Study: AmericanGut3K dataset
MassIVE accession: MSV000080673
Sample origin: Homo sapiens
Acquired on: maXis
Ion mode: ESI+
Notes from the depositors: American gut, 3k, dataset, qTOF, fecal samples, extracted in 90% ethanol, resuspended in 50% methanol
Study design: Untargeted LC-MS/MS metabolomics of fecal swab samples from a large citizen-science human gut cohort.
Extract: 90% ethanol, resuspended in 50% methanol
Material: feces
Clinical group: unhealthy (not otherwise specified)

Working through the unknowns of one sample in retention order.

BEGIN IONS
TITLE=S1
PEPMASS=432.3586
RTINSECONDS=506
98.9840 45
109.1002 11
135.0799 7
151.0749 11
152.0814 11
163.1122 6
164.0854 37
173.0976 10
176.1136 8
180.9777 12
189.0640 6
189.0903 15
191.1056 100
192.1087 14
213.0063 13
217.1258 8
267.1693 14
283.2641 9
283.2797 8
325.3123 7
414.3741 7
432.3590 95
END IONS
Fragments with one fitting formula: 163.1122 C11H15O+, 109.1002 C8H13+.

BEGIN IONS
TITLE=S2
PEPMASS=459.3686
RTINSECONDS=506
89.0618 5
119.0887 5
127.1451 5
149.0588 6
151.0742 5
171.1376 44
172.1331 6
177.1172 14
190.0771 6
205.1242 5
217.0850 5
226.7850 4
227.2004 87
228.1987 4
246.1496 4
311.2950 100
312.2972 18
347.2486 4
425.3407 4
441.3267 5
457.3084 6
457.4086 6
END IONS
Tentative composition C26H51O6+. A better scan would help confirm this. Estimated probability 0.79.
Chance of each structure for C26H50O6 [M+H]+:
  11% 2-[2-[2-(2-ethylhexanoyloxy)ethoxy]ethoxy]ethyl dodecanoate, CCCCCCCCCCCC(=O)OCCOCCOCCOC(=O)C(CC)CCCC
  7% 2-[2-(2-octanoyloxyethoxy)ethoxy]ethyl dodecanoate, CCCCCCCCCCCC(=O)OCCOCCOCCOC(=O)CCCCCCC
  82% none of these
Fragment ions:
  311.2950 = C20H39O2+
  227.2004 = C14H27O2+
  171.1376 = C10H19O2+
  151.0742 = C9H11O2+
  149.0588 = C9H9O2+

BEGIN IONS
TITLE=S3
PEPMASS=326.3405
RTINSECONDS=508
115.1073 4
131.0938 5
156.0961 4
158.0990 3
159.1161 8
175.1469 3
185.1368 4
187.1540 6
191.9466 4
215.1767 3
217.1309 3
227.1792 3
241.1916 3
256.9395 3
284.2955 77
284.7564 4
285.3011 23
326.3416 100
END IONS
Tentative composition C21H44NO+. Estimated probability 0.78.
Fragment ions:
  326.3416 = C21H44NO+ (precursor)
  284.2955 = C18H38NO+

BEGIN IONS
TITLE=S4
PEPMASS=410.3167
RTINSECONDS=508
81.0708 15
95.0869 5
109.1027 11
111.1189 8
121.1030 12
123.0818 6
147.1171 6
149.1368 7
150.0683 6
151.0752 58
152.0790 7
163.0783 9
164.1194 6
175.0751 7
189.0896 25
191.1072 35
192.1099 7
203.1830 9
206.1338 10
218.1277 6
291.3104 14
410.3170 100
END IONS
Fragments with one fitting formula: 147.1171 C11H15+.

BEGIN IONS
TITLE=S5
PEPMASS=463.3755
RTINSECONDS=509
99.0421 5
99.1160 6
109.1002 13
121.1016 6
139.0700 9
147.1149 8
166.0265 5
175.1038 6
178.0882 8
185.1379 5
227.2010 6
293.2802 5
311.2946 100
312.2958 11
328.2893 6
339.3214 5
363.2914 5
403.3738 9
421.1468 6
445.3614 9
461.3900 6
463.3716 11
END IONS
Ion formula C29H51O4+; adduct and structure open. A better scan would help confirm this. Estimated probability 0.95.
Fragment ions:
  311.2946 = C20H39O2+
  227.2010 = C14H27O2+
  121.1016 = C9H13+
  109.1002 = C8H13+
  99.1160 = C7H15+

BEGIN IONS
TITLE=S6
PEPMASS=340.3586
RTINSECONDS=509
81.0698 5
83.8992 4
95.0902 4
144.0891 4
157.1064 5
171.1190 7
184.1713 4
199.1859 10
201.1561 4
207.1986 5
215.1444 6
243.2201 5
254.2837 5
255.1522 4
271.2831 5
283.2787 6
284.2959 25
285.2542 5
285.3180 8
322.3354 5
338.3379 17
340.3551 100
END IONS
Tentative composition C22H46NO+.

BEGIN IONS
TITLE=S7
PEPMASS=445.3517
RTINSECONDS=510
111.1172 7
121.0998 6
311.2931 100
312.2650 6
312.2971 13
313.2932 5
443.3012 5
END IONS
Tentative composition C25H49O6+. A better scan would help confirm this. Estimated probability 0.81.
Fragment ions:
  311.2931 = C20H39O2+
  111.1172 = C8H15+

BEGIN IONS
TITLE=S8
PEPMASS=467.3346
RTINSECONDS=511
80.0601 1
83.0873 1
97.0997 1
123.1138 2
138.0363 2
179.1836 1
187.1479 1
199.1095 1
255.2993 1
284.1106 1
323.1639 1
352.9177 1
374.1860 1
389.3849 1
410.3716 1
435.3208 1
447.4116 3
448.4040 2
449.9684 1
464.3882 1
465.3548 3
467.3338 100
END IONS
Tentative composition C27H47O6+. A better scan would help confirm this.

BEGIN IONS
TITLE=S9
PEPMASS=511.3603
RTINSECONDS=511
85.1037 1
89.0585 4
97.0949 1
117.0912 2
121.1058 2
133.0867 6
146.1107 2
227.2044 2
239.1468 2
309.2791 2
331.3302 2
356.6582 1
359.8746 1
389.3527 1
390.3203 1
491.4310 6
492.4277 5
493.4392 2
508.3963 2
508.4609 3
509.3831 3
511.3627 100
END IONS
Tentative composition C27H52NaO7+. This ion alone may not settle the call.

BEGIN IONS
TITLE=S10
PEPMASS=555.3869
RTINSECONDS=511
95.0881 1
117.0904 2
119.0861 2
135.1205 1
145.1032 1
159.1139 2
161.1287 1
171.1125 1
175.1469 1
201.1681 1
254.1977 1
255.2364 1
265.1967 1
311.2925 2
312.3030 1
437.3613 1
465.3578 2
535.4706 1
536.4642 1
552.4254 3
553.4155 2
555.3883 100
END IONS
Ion formula C29H56NaO8+; adduct and structure open. This ion alone may not settle the call.

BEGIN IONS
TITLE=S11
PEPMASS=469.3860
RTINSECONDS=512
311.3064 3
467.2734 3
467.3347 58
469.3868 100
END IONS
Tentative composition C26H54NaO5+. This ion alone may not settle the call.

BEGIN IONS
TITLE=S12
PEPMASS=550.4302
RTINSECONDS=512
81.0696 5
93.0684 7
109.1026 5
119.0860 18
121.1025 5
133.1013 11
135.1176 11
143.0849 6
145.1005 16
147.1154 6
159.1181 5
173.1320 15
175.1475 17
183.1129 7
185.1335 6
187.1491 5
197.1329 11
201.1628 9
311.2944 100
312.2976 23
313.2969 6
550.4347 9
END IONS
Tentative composition C29H60NO8+. This ion alone may not settle the call. Estimated probability 0.59.
Fragment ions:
  550.4347 = C29H60NO8+ (precursor)
  311.2944 = C20H39O2+
  201.1628 = C15H21+
  197.1329 = C15H17+
  175.1475 = C13H19+
  173.1320 = C13H17+
  145.1005 = C11H13+
  143.0849 = C11H11+
  135.1176 = C10H15+
  133.1013 = C10H13+
  119.0860 = C9H11+
  81.0696 = C6H9+

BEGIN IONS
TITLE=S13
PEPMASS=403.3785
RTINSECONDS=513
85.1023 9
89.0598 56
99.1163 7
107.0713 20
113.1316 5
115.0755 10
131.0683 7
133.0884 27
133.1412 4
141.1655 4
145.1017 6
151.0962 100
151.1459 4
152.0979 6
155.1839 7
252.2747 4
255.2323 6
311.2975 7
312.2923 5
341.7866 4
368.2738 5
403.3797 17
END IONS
Ion C24H51O4+, likely [M+H]+ of C24H50O4; structure open. A better scan would help confirm this. Estimated probability 0.91.
Chance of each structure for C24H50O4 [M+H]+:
  39% 2-[2-(2-octadecoxyethoxy)ethoxy]ethanol, CCCCCCCCCCCCCCCCCCOCCOCCOCCO
  3% 1-[2-[2-(2-nonoxyethoxy)ethoxy]ethoxy]nonane, CCCCCCCCCOCCOCCOCCOCCCCCCCCC
  58% none of these
Fragment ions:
  403.3797 = C24H51O4+ (precursor)
  151.0962 = C6H15O4+
  115.0755 = C6H11O2+
  113.1316 = C8H17+
  99.1163 = C7H15+

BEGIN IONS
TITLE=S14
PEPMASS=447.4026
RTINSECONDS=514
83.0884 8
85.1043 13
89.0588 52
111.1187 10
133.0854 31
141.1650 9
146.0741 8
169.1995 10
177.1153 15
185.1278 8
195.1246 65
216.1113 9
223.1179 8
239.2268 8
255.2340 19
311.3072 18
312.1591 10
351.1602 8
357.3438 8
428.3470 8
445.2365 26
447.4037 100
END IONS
Ion formula C26H55O5+; adduct and structure open. A better scan would help confirm this.

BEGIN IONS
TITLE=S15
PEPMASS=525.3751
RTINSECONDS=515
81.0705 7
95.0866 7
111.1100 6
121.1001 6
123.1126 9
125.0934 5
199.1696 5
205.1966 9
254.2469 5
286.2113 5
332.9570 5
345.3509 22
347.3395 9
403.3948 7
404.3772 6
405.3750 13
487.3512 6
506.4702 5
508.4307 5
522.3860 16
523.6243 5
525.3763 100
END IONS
Tentative composition C28H54NaO7+. This ion alone may not settle the call.

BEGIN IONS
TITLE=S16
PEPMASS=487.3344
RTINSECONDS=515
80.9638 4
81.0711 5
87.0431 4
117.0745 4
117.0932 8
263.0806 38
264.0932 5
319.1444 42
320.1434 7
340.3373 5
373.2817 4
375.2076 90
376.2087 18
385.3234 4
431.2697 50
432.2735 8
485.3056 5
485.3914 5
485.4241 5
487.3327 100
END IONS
Ion formula C30H48O3P+; adduct and structure open. A better scan would help confirm this. Estimated probability 0.93.
Chance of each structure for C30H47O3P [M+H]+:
  11% bis(2,4-ditert-butylphenyl) ethyl phosphite, CCOP(Oc1ccc(C(C)(C)C)cc1C(C)(C)C)Oc1ccc(C(C)(C)C)cc1C(C)(C)C
  89% none of these
Fragment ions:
  487.3327 = C30H48O3P+ (precursor)
  431.2697 = C26H40O3P+
  375.2076 = C22H32O3P+
  319.1444 = C18H24O3P+

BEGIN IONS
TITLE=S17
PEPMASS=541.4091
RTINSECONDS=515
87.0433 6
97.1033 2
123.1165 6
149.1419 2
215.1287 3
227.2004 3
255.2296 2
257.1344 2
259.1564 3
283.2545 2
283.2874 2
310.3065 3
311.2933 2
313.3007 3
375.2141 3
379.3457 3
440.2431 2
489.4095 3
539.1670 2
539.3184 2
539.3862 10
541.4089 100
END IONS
Fragments with one fitting formula: 123.1165 C9H15+, 87.0433 C4H7O2+.

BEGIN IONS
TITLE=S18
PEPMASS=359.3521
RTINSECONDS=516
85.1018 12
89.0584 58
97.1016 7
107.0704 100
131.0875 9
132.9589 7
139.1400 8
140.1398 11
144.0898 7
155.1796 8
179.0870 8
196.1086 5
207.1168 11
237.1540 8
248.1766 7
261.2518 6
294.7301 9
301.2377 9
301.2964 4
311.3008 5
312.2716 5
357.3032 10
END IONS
Tentative composition C22H47O3+. Estimated probability 0.81.
Chance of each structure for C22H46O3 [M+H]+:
  17% 2-(2-octadecoxyethoxy)ethanol, CCCCCCCCCCCCCCCCCCOCCOCCO
  16% 1-methoxy-3-octadecoxypropan-2-ol, CCCCCCCCCCCCCCCCCCOCC(O)COC
  15% 2-methoxy-3-octadecoxypropan-1-ol, CCCCCCCCCCCCCCCCCCOCC(CO)OC
  11% 2-[2-(16-methylheptadecoxy)ethoxy]ethanol, CC(C)CCCCCCCCCCCCCCCOCCOCCO
  4% 4-octadecoxybutane-1,3-diol, CCCCCCCCCCCCCCCCCCOCC(O)CCO
  37% none of these
Fragment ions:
  155.1796 = C11H23+
  107.0704 = C4H11O3+
  97.1016 = C7H13+
  85.1018 = C6H13+

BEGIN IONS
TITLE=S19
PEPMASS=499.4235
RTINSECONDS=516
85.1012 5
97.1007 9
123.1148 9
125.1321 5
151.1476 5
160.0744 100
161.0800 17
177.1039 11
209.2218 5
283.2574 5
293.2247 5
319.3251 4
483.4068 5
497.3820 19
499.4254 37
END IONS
Likely N-behenoyl-5-hydroxytryptamide, CCCCCCCCCCCCCCCCCCCCCC(=O)NCCc1c[nH]c2ccc(O)cc12 or a close isomer (C32H54N2O2, [M+H]+). Likely class: Indoles and derivatives. Estimated probability 0.75.
Chance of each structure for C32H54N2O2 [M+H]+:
  46% N-behenoyl-5-hydroxytryptamide, CCCCCCCCCCCCCCCCCCCCCC(=O)NCCc1c[nH]c2ccc(O)cc12
  54% none of these
Fragment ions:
  499.4254 = C32H55N2O2+ (precursor)
  160.0744 = C10H10NO+
  151.1476 = C11H19+
  125.1321 = C9H17+
  97.1007 = C7H13+
  85.1012 = C6H13+

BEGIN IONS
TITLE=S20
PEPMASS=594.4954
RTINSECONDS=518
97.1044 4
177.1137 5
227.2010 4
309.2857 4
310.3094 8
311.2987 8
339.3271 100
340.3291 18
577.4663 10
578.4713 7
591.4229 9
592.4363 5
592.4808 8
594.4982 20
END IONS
Ion C32H68NO8+, likely [M+NH4]+ of C32H64O8; structure open. Much of the strong signal is not assigned to this ion.

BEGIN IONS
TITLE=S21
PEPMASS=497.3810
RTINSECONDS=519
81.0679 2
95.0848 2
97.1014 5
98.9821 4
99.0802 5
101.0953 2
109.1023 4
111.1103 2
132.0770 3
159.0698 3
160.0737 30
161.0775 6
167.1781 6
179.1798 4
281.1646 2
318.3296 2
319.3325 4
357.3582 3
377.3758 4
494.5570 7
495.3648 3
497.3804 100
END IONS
Fragments with one fitting formula: 167.1781 C12H23+, 97.1014 C7H13+, 95.0848 C7H11+.

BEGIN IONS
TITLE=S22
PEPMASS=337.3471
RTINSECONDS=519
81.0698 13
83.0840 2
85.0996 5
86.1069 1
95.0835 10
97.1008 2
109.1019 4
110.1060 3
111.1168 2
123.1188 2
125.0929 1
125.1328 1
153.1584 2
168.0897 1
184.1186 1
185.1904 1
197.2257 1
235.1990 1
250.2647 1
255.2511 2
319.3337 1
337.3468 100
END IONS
Tentative composition C23H45O+.
